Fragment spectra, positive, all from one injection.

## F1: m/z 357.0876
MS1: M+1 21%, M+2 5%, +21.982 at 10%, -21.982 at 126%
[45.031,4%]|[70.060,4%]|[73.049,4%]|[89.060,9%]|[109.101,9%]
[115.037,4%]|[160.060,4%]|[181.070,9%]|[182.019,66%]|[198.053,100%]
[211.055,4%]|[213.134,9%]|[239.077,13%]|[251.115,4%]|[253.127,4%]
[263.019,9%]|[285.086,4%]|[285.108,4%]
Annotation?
Peaks explained: 239.077 C12H12N2NaO2+, 160.060 C6H10NO4+, 115.037 C3H8NaO3+, 109.101 C8H13+. [M+Na]+ of C16H18N2O4S; probably Penicillin G, CC1(C)SC2C(NC(=O)Cc3ccccc3)C(=O)N2C1C(=O)O or a near isomer. (p = 0.87). It comes off at 134 s.
Structure candidates for C16H18N2O4S [M+Na]+, most likely first: Penicillin G, CC1(C)SC2C(NC(=O)Cc3ccccc3)C(=O)N2C1C(=O)O 87% | none of these 13%

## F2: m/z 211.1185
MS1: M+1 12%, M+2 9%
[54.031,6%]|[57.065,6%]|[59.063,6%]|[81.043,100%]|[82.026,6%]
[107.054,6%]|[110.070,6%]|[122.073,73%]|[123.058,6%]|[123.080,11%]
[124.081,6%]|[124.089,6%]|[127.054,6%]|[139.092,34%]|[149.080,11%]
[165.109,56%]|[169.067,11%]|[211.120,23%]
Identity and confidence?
Ion formula probably C9H15N4O2+. The call may need more than this one scan. Some main peaks are unassigned, so the spectrum may be mixed. It comes off at 133 s.

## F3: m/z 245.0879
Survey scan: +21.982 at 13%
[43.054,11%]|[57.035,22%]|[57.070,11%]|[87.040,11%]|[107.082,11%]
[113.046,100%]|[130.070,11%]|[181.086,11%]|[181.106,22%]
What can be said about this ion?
Neutral losses: C5H8O4 to 113.046. Fragments: 57.070 C4H9+, 57.035 C3H5O+, 43.054 C3H7+. Likely formula C8H12N4O5 ([M+H]+, ion C8H13N4O5+). (p = 0.70). It comes off at 133 s.
Structure candidates for C8H12N4O5 [M+H]+, most likely first: Ribavirin, NC(=O)c1ncn(C2OC(CO)C(O)C2O)n1 18% | Nc1cnn(C2OC(CO)C(O)C2O)c(=O)n1 3% | Nc1ncn(C2(O)C(O)COC2CO)c(=O)n1 3% | none of these 76%

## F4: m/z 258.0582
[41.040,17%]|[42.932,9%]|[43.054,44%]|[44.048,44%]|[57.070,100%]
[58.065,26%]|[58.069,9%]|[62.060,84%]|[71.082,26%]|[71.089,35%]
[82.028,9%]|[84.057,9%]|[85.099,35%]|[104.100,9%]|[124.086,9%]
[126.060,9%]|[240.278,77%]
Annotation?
Low-mass fragments fit 62.060 C2H8NO+, 58.065 C3H8N+, 57.070 C4H9+, 43.054 C3H7+, 41.040 C3H5+. The spectrum may be mixed. It comes off at 133 s.

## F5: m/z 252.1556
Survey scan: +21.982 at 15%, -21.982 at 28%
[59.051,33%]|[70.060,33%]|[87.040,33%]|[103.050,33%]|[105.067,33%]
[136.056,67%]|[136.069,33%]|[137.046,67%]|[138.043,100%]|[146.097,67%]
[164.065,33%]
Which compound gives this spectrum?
Ion formula probably C12H23NNaO3+. This ion alone may not settle the call. It comes off at 134 s.

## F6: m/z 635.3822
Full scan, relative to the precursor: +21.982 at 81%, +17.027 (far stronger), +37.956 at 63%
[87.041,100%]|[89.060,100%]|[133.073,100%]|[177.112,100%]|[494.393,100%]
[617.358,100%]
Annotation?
Ion formula probably C28H59O15+. It comes off at 136 s.

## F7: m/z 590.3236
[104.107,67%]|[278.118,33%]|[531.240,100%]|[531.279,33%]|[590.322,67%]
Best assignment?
Ion formula C30H50NNaO7P+; adduct and structure open. This ion alone may not settle the call. (p = 0.92). It comes off at 131 s.

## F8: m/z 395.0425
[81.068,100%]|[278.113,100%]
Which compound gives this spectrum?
Ion formula probably C16H17KN2NaO4S+. This ion alone may not settle the call. (p = 0.85). It comes off at 131 s.

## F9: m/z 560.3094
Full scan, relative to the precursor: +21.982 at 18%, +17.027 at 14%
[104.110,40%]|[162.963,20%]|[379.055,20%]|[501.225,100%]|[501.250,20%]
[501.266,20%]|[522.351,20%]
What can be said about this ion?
Ion formula C26H52KNO7P+; adduct and structure open. This ion alone may not settle the call. It comes off at 136 s.

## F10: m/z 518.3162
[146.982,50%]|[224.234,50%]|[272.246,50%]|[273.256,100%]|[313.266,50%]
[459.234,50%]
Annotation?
Ion formula probably C24H50NNaO7P+. This ion alone may not settle the call. (p = 0.50). It comes off at 132 s.

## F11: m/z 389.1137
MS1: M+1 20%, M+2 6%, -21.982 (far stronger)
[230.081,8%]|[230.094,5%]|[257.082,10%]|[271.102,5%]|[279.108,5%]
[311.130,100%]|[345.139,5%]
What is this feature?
Fragments: 345.139 C16H22N2NaO5+, 279.108 C15H16N2NaO2+. Ion formula C17H22N2NaO5S+; adduct and structure open. It comes off at 131 s.

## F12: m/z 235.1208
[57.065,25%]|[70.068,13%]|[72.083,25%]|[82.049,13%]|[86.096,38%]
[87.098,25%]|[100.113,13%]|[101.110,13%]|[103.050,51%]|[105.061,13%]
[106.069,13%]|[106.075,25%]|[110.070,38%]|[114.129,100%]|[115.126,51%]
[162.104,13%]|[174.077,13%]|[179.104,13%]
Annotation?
Ion formula probably C11H15N4O2+. A better scan would help confirm this. Some main peaks are unassigned, so the spectrum may be mixed. The spectrum may be mixed. It comes off at 133 s.

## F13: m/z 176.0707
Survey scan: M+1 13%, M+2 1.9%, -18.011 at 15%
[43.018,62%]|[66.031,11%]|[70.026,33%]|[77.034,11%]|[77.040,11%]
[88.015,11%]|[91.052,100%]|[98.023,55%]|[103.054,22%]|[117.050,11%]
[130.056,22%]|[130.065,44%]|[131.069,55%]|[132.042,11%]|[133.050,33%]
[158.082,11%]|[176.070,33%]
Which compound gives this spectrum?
Neutral losses: CH2O2 to 130.065, C6H6 to 98.023. Fragments: 130.065 C9H8N+, 98.023 C4H4NO2+, 43.018 C2H3O+. Ion formula C10H10NO2+; adduct and structure open. Possibly formed in the source. Some main peaks are unassigned, so the spectrum may be mixed. It comes off at 130 s.

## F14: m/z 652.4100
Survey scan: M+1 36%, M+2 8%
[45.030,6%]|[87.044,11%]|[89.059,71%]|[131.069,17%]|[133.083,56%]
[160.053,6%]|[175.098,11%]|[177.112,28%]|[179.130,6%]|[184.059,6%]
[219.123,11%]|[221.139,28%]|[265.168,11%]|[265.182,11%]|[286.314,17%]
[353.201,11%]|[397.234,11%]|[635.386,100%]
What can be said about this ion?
Neutral losses: NH3 to 635.386. [M+NH4]+ of C28H58O15, probably HO-PEG14-OH, OCCOCCOCCOCCOCCOCCOCCOCCOCCOCCOCCOCCOCCOCCO. Class: Organooxygen compounds. (p = 0.82). It comes off at 134 s.
Structure candidates for C28H58O15 [M+NH4]+, most likely first: HO-PEG14-OH, OCCOCCOCCOCCOCCOCCOCCOCCOCCOCCOCCOCCOCCOCCO 82% | none of these 18%

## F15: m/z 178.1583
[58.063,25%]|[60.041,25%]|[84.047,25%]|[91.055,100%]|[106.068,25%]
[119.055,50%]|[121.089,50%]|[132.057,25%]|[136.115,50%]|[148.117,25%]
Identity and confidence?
Ion formula C12H20N+; adduct and structure open. A better scan would help confirm this. The spectrum may be mixed. It comes off at 135 s.

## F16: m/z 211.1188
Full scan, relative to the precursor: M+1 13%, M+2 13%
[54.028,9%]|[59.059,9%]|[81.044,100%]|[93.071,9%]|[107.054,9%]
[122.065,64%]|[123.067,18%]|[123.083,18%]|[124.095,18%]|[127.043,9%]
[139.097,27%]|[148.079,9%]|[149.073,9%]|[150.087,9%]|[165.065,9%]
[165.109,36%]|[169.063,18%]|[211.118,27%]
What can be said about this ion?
Ion formula C9H15N4O2+; adduct and structure open. A better scan would help confirm this. It comes off at 130 s.

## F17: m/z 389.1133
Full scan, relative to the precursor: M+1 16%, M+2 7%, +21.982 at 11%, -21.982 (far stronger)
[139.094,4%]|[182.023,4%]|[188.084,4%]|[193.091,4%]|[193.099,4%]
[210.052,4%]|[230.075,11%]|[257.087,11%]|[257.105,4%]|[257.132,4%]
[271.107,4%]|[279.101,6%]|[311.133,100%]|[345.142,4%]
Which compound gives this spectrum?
Tentatively COC(=O)C(NC(=O)Cc1ccccc1)C1NC(C(=O)O)C(C)(C)S1 (C17H22N2O5S, [M+Na]+). Class: Carboxylic acids and derivatives. (p = 0.68). It comes off at 133 s.
Structure candidates for C17H22N2O5S [M+Na]+, most likely first: COC(=O)C(NC(=O)Cc1ccccc1)C1NC(C(=O)O)C(C)(C)S1 68% | none of these 32%

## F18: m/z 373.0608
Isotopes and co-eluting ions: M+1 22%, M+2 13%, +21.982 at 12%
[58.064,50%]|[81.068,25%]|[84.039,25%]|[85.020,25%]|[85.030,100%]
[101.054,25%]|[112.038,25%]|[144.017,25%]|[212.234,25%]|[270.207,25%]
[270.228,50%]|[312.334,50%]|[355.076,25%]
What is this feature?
Ion formula C16H18KN2O4S+; adduct and structure open. This ion alone may not settle the call. It comes off at 135 s.

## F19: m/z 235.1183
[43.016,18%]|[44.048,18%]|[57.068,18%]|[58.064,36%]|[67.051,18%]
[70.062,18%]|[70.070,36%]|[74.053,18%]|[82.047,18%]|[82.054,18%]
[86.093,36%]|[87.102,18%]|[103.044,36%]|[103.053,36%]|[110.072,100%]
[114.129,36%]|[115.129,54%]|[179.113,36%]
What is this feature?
Fragments: 110.072 C5H8N3+, 103.053 C8H7+, 58.064 C3H8N+, 44.048 C2H6N+. Tentatively Cyclo(his-pro), O=C1C(Cc2cnc[nH]2)N=C(O)C2CCCN12 (C11H14N4O2, [M+H]+). Some main peaks are unassigned, so the spectrum may be mixed. The spectrum may be mixed. It comes off at 136 s.

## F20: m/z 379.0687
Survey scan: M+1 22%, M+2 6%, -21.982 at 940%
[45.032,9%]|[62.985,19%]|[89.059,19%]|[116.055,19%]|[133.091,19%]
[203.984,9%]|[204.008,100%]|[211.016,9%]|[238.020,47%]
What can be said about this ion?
Low-mass fragments fit 89.059 C4H9O2+, 45.032 C2H5O+. It comes off at 135 s.

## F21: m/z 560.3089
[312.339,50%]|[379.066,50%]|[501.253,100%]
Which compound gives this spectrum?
Ion formula C26H52KNO7P+; adduct and structure open. This ion alone may not settle the call. The spectrum may be mixed. It comes off at 132 s.

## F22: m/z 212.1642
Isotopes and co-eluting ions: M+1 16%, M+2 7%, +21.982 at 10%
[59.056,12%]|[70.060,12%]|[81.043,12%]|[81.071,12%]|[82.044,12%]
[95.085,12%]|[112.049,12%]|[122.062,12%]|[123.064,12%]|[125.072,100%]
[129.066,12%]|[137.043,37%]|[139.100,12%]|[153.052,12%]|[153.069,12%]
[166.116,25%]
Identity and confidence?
Ion formula probably C12H22NO2+. This ion alone may not settle the call. Some main peaks are unassigned, so the spectrum may be mixed. It comes off at 133 s.

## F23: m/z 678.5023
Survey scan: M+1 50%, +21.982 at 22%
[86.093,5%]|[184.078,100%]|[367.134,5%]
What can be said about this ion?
Ion formula C36H73NO8P+; adduct and structure open. A better scan would help confirm this. Some main peaks are unassigned, so the spectrum may be mixed. It comes off at 132 s.

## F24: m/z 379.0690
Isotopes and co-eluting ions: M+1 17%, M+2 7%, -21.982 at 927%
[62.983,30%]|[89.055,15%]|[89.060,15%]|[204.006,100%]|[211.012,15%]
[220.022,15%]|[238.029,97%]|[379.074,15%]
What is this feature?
Low-mass fragments fit 89.060 C4H9O2+. Formula candidates: C21H12N2NaO4+ (score 0.08, explains 91%). It comes off at 131 s.

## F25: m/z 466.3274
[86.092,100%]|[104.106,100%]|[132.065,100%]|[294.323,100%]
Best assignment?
Ion formula probably C23H49NO6P+. (p = 0.53). It comes off at 134 s.

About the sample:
Organism: Homo sapiens
Mass spectrometer: ABI Sciex 6600 TripleTOF
Run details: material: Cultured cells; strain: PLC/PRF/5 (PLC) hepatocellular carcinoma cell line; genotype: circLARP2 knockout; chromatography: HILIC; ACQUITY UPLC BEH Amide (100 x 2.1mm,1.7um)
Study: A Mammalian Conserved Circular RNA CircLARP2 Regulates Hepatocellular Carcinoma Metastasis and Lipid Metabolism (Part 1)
